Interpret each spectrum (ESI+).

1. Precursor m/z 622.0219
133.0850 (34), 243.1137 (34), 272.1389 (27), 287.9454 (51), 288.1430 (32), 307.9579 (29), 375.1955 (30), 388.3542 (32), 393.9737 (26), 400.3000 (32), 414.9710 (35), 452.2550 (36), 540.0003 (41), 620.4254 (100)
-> No formula scored well. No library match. It comes off at 4.9 min.

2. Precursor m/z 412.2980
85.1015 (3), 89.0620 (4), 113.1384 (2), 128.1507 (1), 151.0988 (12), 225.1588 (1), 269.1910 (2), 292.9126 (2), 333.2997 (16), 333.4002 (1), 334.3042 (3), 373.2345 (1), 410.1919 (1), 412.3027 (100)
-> Best ion formula, uncertain: C21H43NNaO5+. Another ion of the same compound would help confirm this. Confidence 0.74. It comes off at 6.0 min.
Peak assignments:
m/z 412.3027 precursor
m/z 333.2997 C19H41O4+ loss of C2H2NNaO
m/z 85.1015 C6H13+

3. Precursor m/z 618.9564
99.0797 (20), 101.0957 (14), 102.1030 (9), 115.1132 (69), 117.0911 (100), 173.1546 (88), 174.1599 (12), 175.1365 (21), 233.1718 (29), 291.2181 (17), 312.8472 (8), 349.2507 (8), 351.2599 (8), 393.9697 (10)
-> By mass alone: 115.1132 C7H15O+, 102.1030 C4H12N3+. No formula scored well. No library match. It comes off at 9.1 min.

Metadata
MS platform: maXis
Preparation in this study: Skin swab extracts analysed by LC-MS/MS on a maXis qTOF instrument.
Run type: pooled QC
Dataset: skin swabs
Tags: skin swabs, lesions
Accession: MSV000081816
